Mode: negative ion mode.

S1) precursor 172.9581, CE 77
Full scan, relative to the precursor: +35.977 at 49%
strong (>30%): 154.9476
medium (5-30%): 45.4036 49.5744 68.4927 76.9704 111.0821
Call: Likely inorganic or metal-containing ion. RT = 10.8 min

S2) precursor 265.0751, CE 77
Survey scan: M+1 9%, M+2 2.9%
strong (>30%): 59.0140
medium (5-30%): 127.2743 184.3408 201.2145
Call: Ion C10H17O6S-, likely [M-H]- of C10H18O6S; structure open. This scan alone may not settle the call. RT = 10.8 min.
Assigned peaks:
  59.0140 C2H3O2-

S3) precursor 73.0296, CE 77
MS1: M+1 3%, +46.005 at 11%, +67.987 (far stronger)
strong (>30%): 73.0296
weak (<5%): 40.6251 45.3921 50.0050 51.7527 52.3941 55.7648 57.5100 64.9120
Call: Ion formula probably C3H5O2-. RT = 10.8 min

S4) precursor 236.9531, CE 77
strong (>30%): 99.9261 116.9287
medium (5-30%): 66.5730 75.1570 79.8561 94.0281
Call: Likely inorganic or metal-containing ion. This scan alone may not settle the call. RT = 10.8 min

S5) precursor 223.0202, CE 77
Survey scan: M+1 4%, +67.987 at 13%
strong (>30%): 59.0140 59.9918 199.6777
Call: Likely salt cluster ion: C6H9O6Na2-. This scan alone may not settle the call. RT = 10.8 min

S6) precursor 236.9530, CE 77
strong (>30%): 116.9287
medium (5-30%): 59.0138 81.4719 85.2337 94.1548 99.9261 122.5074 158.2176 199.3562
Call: Likely inorganic or metal-containing ion. This scan alone may not settle the call. RT = 10.8 min

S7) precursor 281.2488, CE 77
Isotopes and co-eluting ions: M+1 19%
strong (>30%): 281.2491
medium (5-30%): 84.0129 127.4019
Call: Ion formula C18H33O2-; adduct and structure open. This scan alone may not settle the call. RT = 10.8 min

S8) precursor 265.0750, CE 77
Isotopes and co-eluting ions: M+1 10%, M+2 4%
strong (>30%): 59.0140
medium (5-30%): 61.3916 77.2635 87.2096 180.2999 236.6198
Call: Ion formula C10H17O6S-; adduct and structure open. This scan alone may not settle the call. Much of the strong signal is not assigned to this ion. RT = 10.8 min

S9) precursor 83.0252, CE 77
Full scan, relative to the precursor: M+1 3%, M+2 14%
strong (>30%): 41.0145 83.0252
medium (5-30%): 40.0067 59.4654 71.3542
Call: Ion C3H3N2O-, likely [M-H]- of C3H4N2O; structure open. RT = 10.8 min.
Ranked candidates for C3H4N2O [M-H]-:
  N-cyanoacetamide, CC(=O)NC#N: 0.45
  something else: 0.55

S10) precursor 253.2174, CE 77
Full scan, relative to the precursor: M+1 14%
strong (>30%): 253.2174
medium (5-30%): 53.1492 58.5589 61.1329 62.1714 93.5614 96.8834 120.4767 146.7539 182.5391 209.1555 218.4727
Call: Ion formula C16H29O2-; adduct and structure open. This scan alone may not settle the call. RT = 10.8 min

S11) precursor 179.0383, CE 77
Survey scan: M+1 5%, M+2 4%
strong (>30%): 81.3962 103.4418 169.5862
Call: Ion formula probably C6H11O4S-. Another ion of the same compound would help confirm this. Much of the strong signal is not assigned to this ion. RT = 10.8 min

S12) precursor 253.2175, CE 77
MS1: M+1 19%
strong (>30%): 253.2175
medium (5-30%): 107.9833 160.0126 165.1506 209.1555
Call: Ion C16H29O2-, likely [M-H]- of C16H30O2; structure open. RT = 10.8 min

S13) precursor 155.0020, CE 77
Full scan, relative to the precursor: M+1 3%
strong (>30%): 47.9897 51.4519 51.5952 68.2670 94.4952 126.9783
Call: Ion formula probably C3H7O5S-. This scan alone may not settle the call. Much of the strong signal is not assigned to this ion. RT = 10.8 min

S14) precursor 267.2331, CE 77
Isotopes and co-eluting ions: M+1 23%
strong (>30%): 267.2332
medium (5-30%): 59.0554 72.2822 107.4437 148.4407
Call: Ion formula probably C17H31O2-. This scan alone may not settle the call. RT = 10.8 min

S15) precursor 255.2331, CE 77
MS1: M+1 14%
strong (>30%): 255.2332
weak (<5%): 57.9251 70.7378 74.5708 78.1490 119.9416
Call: Ion formula C16H31O2-; adduct and structure open. This scan alone may not settle the call. RT = 10.8 min

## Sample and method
Sample origin: Escherichia coli
Instrument: Thermo Orbitrap Exploris 240
This injection: strain: clinical isolate; material: bacterial cell pellet; treatment: untreated growth control; time: 2 h; sample source: E coli bacteria medium supernatant; timepoint: 2h
Dataset: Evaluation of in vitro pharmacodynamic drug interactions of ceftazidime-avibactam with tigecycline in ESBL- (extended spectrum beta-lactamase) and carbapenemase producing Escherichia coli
